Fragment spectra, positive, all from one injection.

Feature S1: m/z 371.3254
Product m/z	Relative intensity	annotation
149.0599	15	C9H9O2+
268.2617	100	C17H34NO+
269.2664	18
353.2347	4
371.3218	24	precursor
Result: Tentative composition C21H43N2O3+. A better scan would help confirm this. Confidence 0.81. Retention time: 325 s.

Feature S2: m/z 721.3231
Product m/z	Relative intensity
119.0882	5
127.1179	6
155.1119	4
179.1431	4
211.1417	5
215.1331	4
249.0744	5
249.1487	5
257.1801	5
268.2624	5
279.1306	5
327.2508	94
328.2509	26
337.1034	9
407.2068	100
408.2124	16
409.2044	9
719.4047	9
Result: No confident formula. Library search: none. Retention time: 330 s.

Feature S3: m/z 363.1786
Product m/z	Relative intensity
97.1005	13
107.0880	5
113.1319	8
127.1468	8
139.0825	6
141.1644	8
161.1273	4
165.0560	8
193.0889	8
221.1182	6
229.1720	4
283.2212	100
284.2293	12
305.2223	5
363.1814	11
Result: Tentative composition C15H32NaO6S+. A better scan would help confirm this. Much of the strong signal is not assigned to this ion. Retention time: 321 s.

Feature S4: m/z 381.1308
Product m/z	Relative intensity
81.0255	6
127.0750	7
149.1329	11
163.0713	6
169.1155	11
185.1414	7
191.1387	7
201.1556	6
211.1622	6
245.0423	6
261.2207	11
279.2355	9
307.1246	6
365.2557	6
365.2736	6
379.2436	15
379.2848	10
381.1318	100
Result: Tentative composition C20H22NaO6+. A better scan would help confirm this. Retention time: 329 s.

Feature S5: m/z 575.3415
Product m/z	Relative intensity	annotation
93.0700	4	C7H9+
123.0774	4
165.1267	5	C11H17O+
168.0998	4
179.1041	5
190.1179	4
194.1611	4
196.1225	4
217.1568	5	C15H21O+
247.1270	6
299.1649	100	C19H23O3+
300.1667	23
301.1659	6	C15H25O6+
319.1797	4
340.1990	7
411.2296	4
425.2194	4
573.2920	8
Result: Composition C29H51O11+; not identified further. Class: Glycerolipids. A better scan would help confirm this. Confidence 0.94. Retention time: 312 s.

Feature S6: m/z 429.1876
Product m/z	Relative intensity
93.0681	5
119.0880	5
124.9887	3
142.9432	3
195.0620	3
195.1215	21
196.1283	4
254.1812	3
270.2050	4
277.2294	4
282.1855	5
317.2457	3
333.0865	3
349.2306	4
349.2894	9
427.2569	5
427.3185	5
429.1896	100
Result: Tentative composition C22H30NaO7+. A better scan would help confirm this. Retention time: 332 s.

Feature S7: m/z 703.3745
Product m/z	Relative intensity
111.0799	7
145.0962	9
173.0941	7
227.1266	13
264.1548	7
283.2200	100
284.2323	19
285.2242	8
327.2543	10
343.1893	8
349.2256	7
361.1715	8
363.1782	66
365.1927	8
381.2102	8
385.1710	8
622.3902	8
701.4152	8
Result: Tentative composition C30H64NaO12S2+. A better scan would help confirm this. Much of the strong signal is not assigned to this ion. Retention time: 320 s.

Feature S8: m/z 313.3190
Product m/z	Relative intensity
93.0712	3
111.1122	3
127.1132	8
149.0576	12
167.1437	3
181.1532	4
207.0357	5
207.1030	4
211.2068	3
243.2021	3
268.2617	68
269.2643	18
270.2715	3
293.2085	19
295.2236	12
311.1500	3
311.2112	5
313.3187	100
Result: Tentative composition C19H41N2O+. A better scan would help confirm this. Retention time: 332 s.

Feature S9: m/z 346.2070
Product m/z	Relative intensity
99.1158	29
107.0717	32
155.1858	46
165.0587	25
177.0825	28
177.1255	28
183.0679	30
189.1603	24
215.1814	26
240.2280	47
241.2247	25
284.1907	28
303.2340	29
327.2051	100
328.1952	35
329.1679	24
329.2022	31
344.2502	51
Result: Losses from the precursor: H2O to 328.1952. Low-mass fragments fit 99.1158 C7H15+. No confident formula. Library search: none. Retention time: 321 s.

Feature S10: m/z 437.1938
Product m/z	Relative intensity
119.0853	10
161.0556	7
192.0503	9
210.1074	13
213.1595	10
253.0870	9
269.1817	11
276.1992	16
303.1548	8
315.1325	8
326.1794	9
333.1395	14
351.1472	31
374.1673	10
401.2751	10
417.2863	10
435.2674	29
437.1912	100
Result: Tentative composition C24H30NaO6+. A better scan would help confirm this. Much of the strong signal is not assigned to this ion. Retention time: 314 s.

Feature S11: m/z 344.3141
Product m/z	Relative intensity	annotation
107.0825	8
108.0505	6
123.1196	8
125.0596	6	C7H9O2+
163.0772	20
201.1069	7
225.2240	10
240.2297	62
241.2394	6
278.2884	23
296.2981	6
306.2784	10
308.2927	100	C20H38NO+ (2 H2O lost)
309.3037	19
325.2256	6
326.3036	18	C20H40NO2+ (H2O lost)
327.3023	10
344.3116	44	precursor
Result: Likely formula C20H41NO3 ([M+H]+, ion C20H42NO3+). Confidence 0.88. Retention time: 332 s.

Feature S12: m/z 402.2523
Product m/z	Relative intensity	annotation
85.0643	8	C5H9O+
151.0934	23
155.1750	7
163.0732	15
187.1332	8	C10H19O3+
211.1315	7	C12H19O3+
217.0826	7
275.0271	8
283.1964	5
305.2657	100	C17H37O4+ (H3NO3S lost)
306.2688	14
307.1888	9
322.2986	12
348.1603	7
375.2013	5
383.2039	6
385.2668	6
386.3122	7
Result: Likely formula C17H36O7S ([M+NH4]+, ion C17H40NO7S+). A better scan would help confirm this. Confidence 0.80. Retention time: 332 s.
Ranked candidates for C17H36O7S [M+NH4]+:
  2-[2-(2-undecoxyethoxy)ethoxy]ethyl hydrogen sulfate, CCCCCCCCCCCOCCOCCOCCOS(=O)(=O)O (34%)
  not listed (66%)

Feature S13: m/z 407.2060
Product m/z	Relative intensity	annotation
327.2508	100	C17H36NaO4+ (SO3 lost)
328.2516	20
407.2044	18	precursor
Result: Likely formula C17H36O7S ([M+Na]+, ion C17H36NaO7S+). Class: Organic sulfuric acids and derivatives. A better scan would help confirm this. Confidence 0.86. Retention time: 332 s.
Ranked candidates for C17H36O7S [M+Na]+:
  2-[2-(2-undecoxyethoxy)ethoxy]ethyl hydrogen sulfate, CCCCCCCCCCCOCCOCCOCCOS(=O)(=O)O (36%)
  not listed (64%)

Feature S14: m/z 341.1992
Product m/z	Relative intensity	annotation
89.0580	12
107.0699	100	C4H11O3+
108.0730	4
163.0679	4
187.0257	25	C4H11O6S+
240.2330	9
261.2422	22	C15H33O3+ (SO3 lost)
262.2401	5
Result: [M+H]+ of C15H32O6S; a weak lead is 2-(2-undecoxyethoxy)ethyl hydrogen sulfate, CCCCCCCCCCCOCCOCCOS(=O)(=O)O or something close to it. A better scan would help confirm this. Confidence 0.54. Retention time: 322 s.
Ranked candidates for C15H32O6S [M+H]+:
  2-(2-undecoxyethoxy)ethyl hydrogen sulfate, CCCCCCCCCCCOCCOCCOS(=O)(=O)O (54%)
  not listed (46%)

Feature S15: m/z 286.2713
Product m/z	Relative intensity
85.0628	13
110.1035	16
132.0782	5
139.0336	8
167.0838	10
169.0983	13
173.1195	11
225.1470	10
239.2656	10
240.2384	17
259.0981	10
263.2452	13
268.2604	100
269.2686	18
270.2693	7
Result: Tentative composition C17H36NO2+. Retention time: 324 s.

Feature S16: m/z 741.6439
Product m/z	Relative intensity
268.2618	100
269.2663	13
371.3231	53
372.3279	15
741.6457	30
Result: Tentative composition C42H85N4O6+. Confidence 0.81. Retention time: 317 s.

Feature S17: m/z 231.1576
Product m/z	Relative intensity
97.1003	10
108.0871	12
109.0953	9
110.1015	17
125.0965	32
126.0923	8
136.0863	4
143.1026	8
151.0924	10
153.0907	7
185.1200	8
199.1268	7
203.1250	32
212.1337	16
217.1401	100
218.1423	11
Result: Tentative composition C12H23O4+. A better scan would help confirm this. Much of the strong signal is not assigned to this ion. Retention time: 319 s.

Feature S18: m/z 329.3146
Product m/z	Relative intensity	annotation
268.2634	100	C17H34NO+ (C2H7NO lost)
269.2644	17
327.2529	5
329.3169	77	precursor
Result: Likely formula C19H40N2O2 ([M+H]+, ion C19H41N2O2+). A better scan would help confirm this. Confidence 0.90. Retention time: 329 s.
Ranked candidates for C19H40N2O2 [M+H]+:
  N,N-dimethyl-3-(tetradecanoylamino)propan-1-amine oxide, CCCCCCCCCCCCCC(=O)NCCC[N+](C)(C)[O-] (42%)
  not listed (58%)

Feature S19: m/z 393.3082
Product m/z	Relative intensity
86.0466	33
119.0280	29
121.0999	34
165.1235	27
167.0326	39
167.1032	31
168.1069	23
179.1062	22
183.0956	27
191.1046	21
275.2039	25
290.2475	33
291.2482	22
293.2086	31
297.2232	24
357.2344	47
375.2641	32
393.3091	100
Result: Tentative composition C21H42N2NaO3+. A better scan would help confirm this. Retention time: 317 s.

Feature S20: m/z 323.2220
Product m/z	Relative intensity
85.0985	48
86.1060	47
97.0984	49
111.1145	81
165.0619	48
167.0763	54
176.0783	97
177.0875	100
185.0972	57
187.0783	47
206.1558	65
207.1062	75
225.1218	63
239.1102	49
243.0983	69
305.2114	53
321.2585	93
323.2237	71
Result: Losses from the precursor: H2O to 305.2114. No confident formula. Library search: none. Retention time: 319 s.

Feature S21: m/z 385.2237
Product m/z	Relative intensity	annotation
89.0592	9	C4H9O2+
133.0849	6	C6H13O3+
151.0950	26	C6H15O4+
282.2780	9
305.2674	100	C17H37O4+ (SO3 lost)
306.2698	16
Result: [M+H]+ of C17H36O7S; a weak lead is 2-[2-(2-undecoxyethoxy)ethoxy]ethyl hydrogen sulfate, CCCCCCCCCCCOCCOCCOCCOS(=O)(=O)O or something close to it. Class: Organic sulfuric acids and derivatives. Confidence 0.62. Retention time: 330 s.
Ranked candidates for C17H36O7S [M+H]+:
  2-[2-(2-undecoxyethoxy)ethoxy]ethyl hydrogen sulfate, CCCCCCCCCCCOCCOCCOCCOS(=O)(=O)O (62%)
  not listed (38%)

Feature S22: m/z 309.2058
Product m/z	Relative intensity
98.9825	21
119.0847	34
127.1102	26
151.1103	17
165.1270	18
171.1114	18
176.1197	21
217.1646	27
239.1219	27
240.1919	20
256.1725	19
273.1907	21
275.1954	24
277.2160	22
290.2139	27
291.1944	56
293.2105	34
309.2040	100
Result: Composition C18H29O4+; not identified further. Retention time: 313 s.

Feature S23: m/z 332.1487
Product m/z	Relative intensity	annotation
105.0324	6	C7H5O+
149.0594	100	C9H9O2+
150.0607	10
269.2664	15
270.2732	7
315.1205	6	C18H19O5+ (NH3 lost)
330.3220	15
Result: Likely formula C18H18O5 ([M+NH4]+, ion C18H22NO5+). A better scan would help confirm this. Confidence 0.71. Retention time: 329 s.
Ranked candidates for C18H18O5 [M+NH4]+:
  Diethylene glycol dibenzoate, O=C(OCCOCCOC(=O)c1ccccc1)c1ccccc1 (32%)
  not listed (68%)

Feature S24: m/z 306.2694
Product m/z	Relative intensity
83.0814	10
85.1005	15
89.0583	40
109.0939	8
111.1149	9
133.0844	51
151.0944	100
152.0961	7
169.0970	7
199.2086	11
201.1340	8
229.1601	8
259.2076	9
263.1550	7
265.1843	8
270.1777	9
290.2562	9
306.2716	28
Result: Low-mass fragments fit 89.0583 C4H9O2+, 85.1005 C6H13+. Possible markers: 89.0583 (polyethylene glycol unit). No confident formula. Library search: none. Retention time: 334 s.

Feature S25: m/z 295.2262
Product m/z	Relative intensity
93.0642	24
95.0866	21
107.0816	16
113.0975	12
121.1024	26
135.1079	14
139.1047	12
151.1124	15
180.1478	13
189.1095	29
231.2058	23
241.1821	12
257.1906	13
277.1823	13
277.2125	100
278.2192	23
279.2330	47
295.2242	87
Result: Composition C18H31O3+; not identified further. Retention time: 318 s.

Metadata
Organism or sample type: Homo sapiens
Acquired on: maXis
Preparation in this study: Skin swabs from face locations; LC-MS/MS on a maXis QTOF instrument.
Run details: time: day 1, 0 hours after first use; treatment: Colgate facial cleanser; material: facial skin swab
Dataset: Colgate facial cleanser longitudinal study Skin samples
